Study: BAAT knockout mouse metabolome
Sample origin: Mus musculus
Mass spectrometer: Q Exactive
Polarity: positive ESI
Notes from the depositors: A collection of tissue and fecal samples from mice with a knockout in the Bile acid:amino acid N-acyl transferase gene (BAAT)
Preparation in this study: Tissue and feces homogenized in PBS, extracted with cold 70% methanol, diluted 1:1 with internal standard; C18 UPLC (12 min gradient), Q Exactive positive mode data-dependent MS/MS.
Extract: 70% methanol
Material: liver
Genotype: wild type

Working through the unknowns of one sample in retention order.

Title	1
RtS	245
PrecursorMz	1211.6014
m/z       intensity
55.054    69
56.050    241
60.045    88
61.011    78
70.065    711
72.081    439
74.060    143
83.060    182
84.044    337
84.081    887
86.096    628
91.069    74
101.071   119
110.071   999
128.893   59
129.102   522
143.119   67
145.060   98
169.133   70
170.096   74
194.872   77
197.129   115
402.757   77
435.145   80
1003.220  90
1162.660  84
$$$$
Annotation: Low-mass fragments fit 170.096 C12H12N+, 145.060 C5H9N2O3+, 110.071 C5H8N3+, 101.071 C4H9N2O+, 86.096 C5H12N+, 84.081 C5H10N+, 84.044 C4H6NO+, 83.060 C4H7N2+, 74.060 C3H8NO+, 72.081 C4H10N+, 70.065 C4H8N+, 60.045 C2H6NO+, 56.050 C3H6N+, 55.054 C4H7+. Commonly read as 110.071 (histidine immonium), 86.096 (leucine or isoleucine immonium), 84.081 (lysine or pipecolate immonium), though other structures fit.

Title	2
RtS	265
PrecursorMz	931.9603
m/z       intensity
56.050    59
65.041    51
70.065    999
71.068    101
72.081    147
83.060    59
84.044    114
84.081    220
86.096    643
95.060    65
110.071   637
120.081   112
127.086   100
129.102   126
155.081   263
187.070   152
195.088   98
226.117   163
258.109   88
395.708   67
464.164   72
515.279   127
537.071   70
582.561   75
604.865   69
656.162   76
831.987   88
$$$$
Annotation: Low-mass fragments fit 155.081 C7H11N2O2+, 127.086 C6H11N2O+, 110.071 C5H8N3+, 95.060 C5H7N2+, 86.096 C5H12N+, 84.081 C5H10N+, 84.044 C4H6NO+, 83.060 C4H7N2+, 72.081 C4H10N+, 70.065 C4H8N+, 56.050 C3H6N+. Commonly read as 110.071 (histidine immonium), 86.096 (leucine or isoleucine immonium), 84.081 (lysine or pipecolate immonium), though other structures fit.

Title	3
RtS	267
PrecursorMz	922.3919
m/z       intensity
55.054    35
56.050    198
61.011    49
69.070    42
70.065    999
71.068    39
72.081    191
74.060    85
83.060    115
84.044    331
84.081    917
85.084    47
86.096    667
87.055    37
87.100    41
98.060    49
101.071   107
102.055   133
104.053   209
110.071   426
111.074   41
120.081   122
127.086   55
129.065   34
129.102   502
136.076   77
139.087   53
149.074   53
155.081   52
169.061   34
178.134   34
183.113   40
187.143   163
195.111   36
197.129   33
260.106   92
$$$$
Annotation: Low-mass fragments fit 155.081 C7H11N2O2+, 139.087 C7H11N2O+, 136.076 C8H10NO+, 127.086 C6H11N2O+, 110.071 C5H8N3+, 102.055 C4H8NO2+, 101.071 C4H9N2O+, 86.096 C5H12N+, 84.081 C5H10N+, 84.044 C4H6NO+, 83.060 C4H7N2+, 74.060 C3H8NO+, 72.081 C4H10N+, 70.065 C4H8N+, 56.050 C3H6N+. Commonly read as 110.071 (histidine immonium), 86.096 (leucine or isoleucine immonium), 84.081 (lysine or pipecolate immonium), though other structures fit.

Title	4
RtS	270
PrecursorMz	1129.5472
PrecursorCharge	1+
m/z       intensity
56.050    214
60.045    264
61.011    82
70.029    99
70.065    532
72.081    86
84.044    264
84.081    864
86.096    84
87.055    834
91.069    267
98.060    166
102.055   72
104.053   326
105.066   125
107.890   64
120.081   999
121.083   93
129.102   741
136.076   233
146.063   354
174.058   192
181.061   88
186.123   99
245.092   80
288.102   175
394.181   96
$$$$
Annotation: Low-mass fragments fit 136.076 C8H10NO+, 105.066 C3H9N2O2+, 102.055 C4H8NO2+, 98.060 C5H8NO+, 87.055 C3H7N2O+, 86.096 C5H12N+, 84.081 C5H10N+, 84.044 C4H6NO+, 72.081 C4H10N+, 70.065 C4H8N+, 70.029 C3H4NO+, 60.045 C2H6NO+, 56.050 C3H6N+. Commonly read as 136.076 (tyrosine immonium), 84.081 (lysine or pipecolate immonium), 84.044 (glutamate or glutamine fragment), though other structures fit.

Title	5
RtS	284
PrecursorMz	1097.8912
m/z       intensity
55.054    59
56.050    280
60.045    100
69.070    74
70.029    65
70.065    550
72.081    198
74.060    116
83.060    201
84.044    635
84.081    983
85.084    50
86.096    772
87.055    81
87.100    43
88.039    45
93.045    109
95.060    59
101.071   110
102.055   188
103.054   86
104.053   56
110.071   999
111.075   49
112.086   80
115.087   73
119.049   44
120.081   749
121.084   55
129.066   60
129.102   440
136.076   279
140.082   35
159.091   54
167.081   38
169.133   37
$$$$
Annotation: Low-mass fragments fit 159.091 C10H11N2+, 136.076 C8H10NO+, 129.066 C5H9N2O2+, 115.087 C5H11N2O+, 112.086 C5H10N3+, 110.071 C5H8N3+, 103.054 C8H7+, 102.055 C4H8NO2+, 101.071 C4H9N2O+, 95.060 C5H7N2+, 93.045 C5H5N2+, 87.055 C3H7N2O+, 86.096 C5H12N+, 84.081 C5H10N+, 84.044 C4H6NO+, 83.060 C4H7N2+, 74.060 C3H8NO+, 72.081 C4H10N+, 70.065 C4H8N+, 70.029 C3H4NO+, 69.070 C5H9+, 60.045 C2H6NO+, 56.050 C3H6N+, 55.054 C4H7+. Commonly read as 136.076 (tyrosine immonium), 110.071 (histidine immonium), 86.096 (leucine or isoleucine immonium), though other structures fit.

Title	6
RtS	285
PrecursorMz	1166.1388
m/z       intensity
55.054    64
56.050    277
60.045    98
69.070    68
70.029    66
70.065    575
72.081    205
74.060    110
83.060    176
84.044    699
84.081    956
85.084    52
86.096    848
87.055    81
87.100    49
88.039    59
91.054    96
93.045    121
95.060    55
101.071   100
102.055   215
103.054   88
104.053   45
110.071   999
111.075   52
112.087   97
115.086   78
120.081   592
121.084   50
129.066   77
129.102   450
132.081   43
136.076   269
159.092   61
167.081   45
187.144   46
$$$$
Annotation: Low-mass fragments fit 159.092 C10H11N2+, 136.076 C8H10NO+, 129.066 C5H9N2O2+, 115.086 C5H11N2O+, 112.087 C5H10N3+, 110.071 C5H8N3+, 103.054 C8H7+, 102.055 C4H8NO2+, 101.071 C4H9N2O+, 95.060 C5H7N2+, 93.045 C5H5N2+, 91.054 C7H7+, 88.039 C3H6NO2+, 87.055 C3H7N2O+, 86.096 C5H12N+, 84.081 C5H10N+, 84.044 C4H6NO+, 83.060 C4H7N2+, 74.060 C3H8NO+, 72.081 C4H10N+, 70.065 C4H8N+, 70.029 C3H4NO+, 69.070 C5H9+, 60.045 C2H6NO+, 56.050 C3H6N+, 55.054 C4H7+. Commonly read as 136.076 (tyrosine immonium), 110.071 (histidine immonium), 86.096 (leucine or isoleucine immonium), though other structures fit.

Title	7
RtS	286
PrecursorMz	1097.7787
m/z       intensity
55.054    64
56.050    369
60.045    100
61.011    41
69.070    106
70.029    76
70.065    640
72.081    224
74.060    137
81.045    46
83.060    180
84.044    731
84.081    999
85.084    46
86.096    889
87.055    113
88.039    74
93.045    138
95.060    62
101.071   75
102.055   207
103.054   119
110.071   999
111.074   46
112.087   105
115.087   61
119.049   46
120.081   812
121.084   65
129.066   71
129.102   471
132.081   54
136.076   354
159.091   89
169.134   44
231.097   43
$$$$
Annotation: Low-mass fragments fit 159.091 C10H11N2+, 136.076 C8H10NO+, 132.081 C9H10N+, 129.066 C5H9N2O2+, 115.087 C5H11N2O+, 112.087 C5H10N3+, 110.071 C5H8N3+, 103.054 C8H7+, 102.055 C4H8NO2+, 101.071 C4H9N2O+, 95.060 C5H7N2+, 93.045 C5H5N2+, 88.039 C3H6NO2+, 87.055 C3H7N2O+, 86.096 C5H12N+, 84.081 C5H10N+, 84.044 C4H6NO+, 83.060 C4H7N2+, 74.060 C3H8NO+, 72.081 C4H10N+, 70.065 C4H8N+, 70.029 C3H4NO+, 69.070 C5H9+, 60.045 C2H6NO+, 56.050 C3H6N+, 55.054 C4H7+. Commonly read as 136.076 (tyrosine immonium), 110.071 (histidine immonium), 86.096 (leucine or isoleucine immonium), though other structures fit.

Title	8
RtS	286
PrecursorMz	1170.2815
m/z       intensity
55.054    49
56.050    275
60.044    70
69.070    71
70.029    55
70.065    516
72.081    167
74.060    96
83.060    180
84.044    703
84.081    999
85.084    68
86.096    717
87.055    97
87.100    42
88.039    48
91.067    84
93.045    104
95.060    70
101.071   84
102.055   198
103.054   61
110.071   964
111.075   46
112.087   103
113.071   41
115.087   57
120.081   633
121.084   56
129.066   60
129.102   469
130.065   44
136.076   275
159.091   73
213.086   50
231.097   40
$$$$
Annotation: Low-mass fragments fit 159.091 C10H11N2+, 136.076 C8H10NO+, 129.066 C5H9N2O2+, 115.087 C5H11N2O+, 112.087 C5H10N3+, 110.071 C5H8N3+, 103.054 C8H7+, 102.055 C4H8NO2+, 101.071 C4H9N2O+, 95.060 C5H7N2+, 93.045 C5H5N2+, 87.055 C3H7N2O+, 86.096 C5H12N+, 84.081 C5H10N+, 84.044 C4H6NO+, 83.060 C4H7N2+, 74.060 C3H8NO+, 72.081 C4H10N+, 70.065 C4H8N+, 70.029 C3H4NO+, 69.070 C5H9+, 60.044 C2H6NO+, 56.050 C3H6N+. Commonly read as 136.076 (tyrosine immonium), 110.071 (histidine immonium), 86.096 (leucine or isoleucine immonium), though other structures fit.

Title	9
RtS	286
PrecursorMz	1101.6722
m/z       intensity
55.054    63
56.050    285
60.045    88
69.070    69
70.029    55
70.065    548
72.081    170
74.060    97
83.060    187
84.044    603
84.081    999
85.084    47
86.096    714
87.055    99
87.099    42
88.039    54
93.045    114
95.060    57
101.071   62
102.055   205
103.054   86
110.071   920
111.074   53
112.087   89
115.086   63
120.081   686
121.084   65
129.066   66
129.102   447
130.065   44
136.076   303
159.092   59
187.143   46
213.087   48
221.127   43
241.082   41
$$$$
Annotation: Low-mass fragments fit 136.076 C8H10NO+, 129.066 C5H9N2O2+, 115.086 C5H11N2O+, 112.087 C5H10N3+, 110.071 C5H8N3+, 103.054 C8H7+, 102.055 C4H8NO2+, 101.071 C4H9N2O+, 95.060 C5H7N2+, 93.045 C5H5N2+, 88.039 C3H6NO2+, 87.055 C3H7N2O+, 86.096 C5H12N+, 84.081 C5H10N+, 84.044 C4H6NO+, 83.060 C4H7N2+, 74.060 C3H8NO+, 72.081 C4H10N+, 70.065 C4H8N+, 70.029 C3H4NO+, 69.070 C5H9+, 60.045 C2H6NO+, 56.050 C3H6N+, 55.054 C4H7+. Commonly read as 136.076 (tyrosine immonium), 110.071 (histidine immonium), 86.096 (leucine or isoleucine immonium), though other structures fit.

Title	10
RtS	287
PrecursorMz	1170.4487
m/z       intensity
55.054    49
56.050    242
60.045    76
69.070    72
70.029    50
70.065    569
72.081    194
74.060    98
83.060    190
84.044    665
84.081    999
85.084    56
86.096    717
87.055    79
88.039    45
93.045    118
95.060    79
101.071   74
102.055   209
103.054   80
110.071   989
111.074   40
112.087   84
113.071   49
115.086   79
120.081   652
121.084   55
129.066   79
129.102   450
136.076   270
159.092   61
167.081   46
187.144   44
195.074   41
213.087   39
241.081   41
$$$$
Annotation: Low-mass fragments fit 159.092 C10H11N2+, 136.076 C8H10NO+, 129.066 C5H9N2O2+, 115.086 C5H11N2O+, 112.087 C5H10N3+, 110.071 C5H8N3+, 103.054 C8H7+, 102.055 C4H8NO2+, 101.071 C4H9N2O+, 95.060 C5H7N2+, 93.045 C5H5N2+, 87.055 C3H7N2O+, 86.096 C5H12N+, 84.081 C5H10N+, 84.044 C4H6NO+, 83.060 C4H7N2+, 74.060 C3H8NO+, 72.081 C4H10N+, 70.065 C4H8N+, 70.029 C3H4NO+, 69.070 C5H9+, 60.045 C2H6NO+, 56.050 C3H6N+. Commonly read as 136.076 (tyrosine immonium), 110.071 (histidine immonium), 86.096 (leucine or isoleucine immonium), though other structures fit.

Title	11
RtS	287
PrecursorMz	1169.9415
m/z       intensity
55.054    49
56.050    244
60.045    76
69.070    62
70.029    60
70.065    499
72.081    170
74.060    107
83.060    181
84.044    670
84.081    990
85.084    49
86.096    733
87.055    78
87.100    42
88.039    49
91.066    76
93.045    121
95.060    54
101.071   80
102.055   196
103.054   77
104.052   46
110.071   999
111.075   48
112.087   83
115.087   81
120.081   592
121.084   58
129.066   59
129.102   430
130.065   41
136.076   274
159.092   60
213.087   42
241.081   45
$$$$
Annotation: Low-mass fragments fit 159.092 C10H11N2+, 136.076 C8H10NO+, 129.066 C5H9N2O2+, 115.087 C5H11N2O+, 112.087 C5H10N3+, 110.071 C5H8N3+, 103.054 C8H7+, 102.055 C4H8NO2+, 101.071 C4H9N2O+, 95.060 C5H7N2+, 93.045 C5H5N2+, 87.055 C3H7N2O+, 86.096 C5H12N+, 84.081 C5H10N+, 84.044 C4H6NO+, 83.060 C4H7N2+, 74.060 C3H8NO+, 72.081 C4H10N+, 70.065 C4H8N+, 70.029 C3H4NO+, 69.070 C5H9+, 60.045 C2H6NO+, 56.050 C3H6N+. Commonly read as 136.076 (tyrosine immonium), 110.071 (histidine immonium), 86.096 (leucine or isoleucine immonium), though other structures fit.

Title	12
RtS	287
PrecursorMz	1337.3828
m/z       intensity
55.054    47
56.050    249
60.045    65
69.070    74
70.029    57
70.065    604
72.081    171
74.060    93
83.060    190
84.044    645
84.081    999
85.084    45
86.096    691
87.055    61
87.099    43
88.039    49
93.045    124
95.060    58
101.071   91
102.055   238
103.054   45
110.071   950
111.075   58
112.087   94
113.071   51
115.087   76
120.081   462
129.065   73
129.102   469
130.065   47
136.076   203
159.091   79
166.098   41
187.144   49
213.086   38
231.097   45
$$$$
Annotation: Low-mass fragments fit 159.091 C10H11N2+, 136.076 C8H10NO+, 129.065 C5H9N2O2+, 115.087 C5H11N2O+, 113.071 C5H9N2O+, 112.087 C5H10N3+, 110.071 C5H8N3+, 102.055 C4H8NO2+, 101.071 C4H9N2O+, 95.060 C5H7N2+, 93.045 C5H5N2+, 87.055 C3H7N2O+, 86.096 C5H12N+, 84.081 C5H10N+, 84.044 C4H6NO+, 83.060 C4H7N2+, 74.060 C3H8NO+, 72.081 C4H10N+, 70.065 C4H8N+, 70.029 C3H4NO+, 69.070 C5H9+, 60.045 C2H6NO+, 56.050 C3H6N+. Commonly read as 136.076 (tyrosine immonium), 110.071 (histidine immonium), 86.096 (leucine or isoleucine immonium), though other structures fit.

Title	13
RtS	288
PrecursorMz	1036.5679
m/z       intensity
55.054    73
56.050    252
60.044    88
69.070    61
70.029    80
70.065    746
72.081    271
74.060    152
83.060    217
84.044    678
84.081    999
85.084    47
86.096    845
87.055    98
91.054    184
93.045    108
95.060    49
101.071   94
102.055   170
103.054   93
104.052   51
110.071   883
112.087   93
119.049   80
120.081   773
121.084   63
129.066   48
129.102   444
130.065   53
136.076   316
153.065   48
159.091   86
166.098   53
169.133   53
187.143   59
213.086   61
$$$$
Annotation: Low-mass fragments fit 169.133 C9H17N2O+, 166.098 C8H12N3O+, 159.091 C10H11N2+, 136.076 C8H10NO+, 130.065 C9H8N+, 112.087 C5H10N3+, 110.071 C5H8N3+, 103.054 C8H7+, 102.055 C4H8NO2+, 101.071 C4H9N2O+, 93.045 C5H5N2+, 91.054 C7H7+, 87.055 C3H7N2O+, 86.096 C5H12N+, 84.081 C5H10N+, 84.044 C4H6NO+, 83.060 C4H7N2+, 74.060 C3H8NO+, 72.081 C4H10N+, 70.065 C4H8N+, 70.029 C3H4NO+, 69.070 C5H9+, 60.044 C2H6NO+, 56.050 C3H6N+, 55.054 C4H7+. Commonly read as 136.076 (tyrosine immonium), 110.071 (histidine immonium), 91.054 (benzyl or tropylium), though other structures fit.

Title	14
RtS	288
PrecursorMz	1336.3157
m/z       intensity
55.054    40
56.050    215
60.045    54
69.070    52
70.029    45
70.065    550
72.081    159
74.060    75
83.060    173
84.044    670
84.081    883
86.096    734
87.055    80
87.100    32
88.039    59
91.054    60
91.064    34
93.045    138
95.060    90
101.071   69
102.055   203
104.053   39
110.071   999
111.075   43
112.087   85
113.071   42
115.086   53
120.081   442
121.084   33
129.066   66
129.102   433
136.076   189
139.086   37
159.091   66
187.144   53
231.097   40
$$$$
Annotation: Low-mass fragments fit 136.076 C8H10NO+, 129.066 C5H9N2O2+, 115.086 C5H11N2O+, 112.087 C5H10N3+, 110.071 C5H8N3+, 102.055 C4H8NO2+, 101.071 C4H9N2O+, 95.060 C5H7N2+, 93.045 C5H5N2+, 91.054 C7H7+, 88.039 C3H6NO2+, 87.055 C3H7N2O+, 86.096 C5H12N+, 84.081 C5H10N+, 84.044 C4H6NO+, 83.060 C4H7N2+, 74.060 C3H8NO+, 72.081 C4H10N+, 70.065 C4H8N+, 69.070 C5H9+, 60.045 C2H6NO+, 56.050 C3H6N+. Commonly read as 136.076 (tyrosine immonium), 110.071 (histidine immonium), 86.096 (leucine or isoleucine immonium), though other structures fit.

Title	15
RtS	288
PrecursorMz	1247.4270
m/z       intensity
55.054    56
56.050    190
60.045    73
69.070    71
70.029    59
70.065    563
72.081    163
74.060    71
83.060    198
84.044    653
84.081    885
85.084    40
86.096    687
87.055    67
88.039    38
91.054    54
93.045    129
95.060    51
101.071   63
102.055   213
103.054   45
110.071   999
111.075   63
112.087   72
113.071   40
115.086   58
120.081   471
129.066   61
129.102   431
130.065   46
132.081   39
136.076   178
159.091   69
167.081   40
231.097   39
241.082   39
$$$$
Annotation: Low-mass fragments fit 159.091 C10H11N2+, 136.076 C8H10NO+, 129.066 C5H9N2O2+, 115.086 C5H11N2O+, 112.087 C5H10N3+, 110.071 C5H8N3+, 102.055 C4H8NO2+, 101.071 C4H9N2O+, 95.060 C5H7N2+, 93.045 C5H5N2+, 91.054 C7H7+, 87.055 C3H7N2O+, 86.096 C5H12N+, 84.081 C5H10N+, 84.044 C4H6NO+, 83.060 C4H7N2+, 74.060 C3H8NO+, 72.081 C4H10N+, 70.065 C4H8N+, 70.029 C3H4NO+, 69.070 C5H9+, 60.045 C2H6NO+, 56.050 C3H6N+, 55.054 C4H7+. Commonly read as 136.076 (tyrosine immonium), 110.071 (histidine immonium), 86.096 (leucine or isoleucine immonium), though other structures fit.
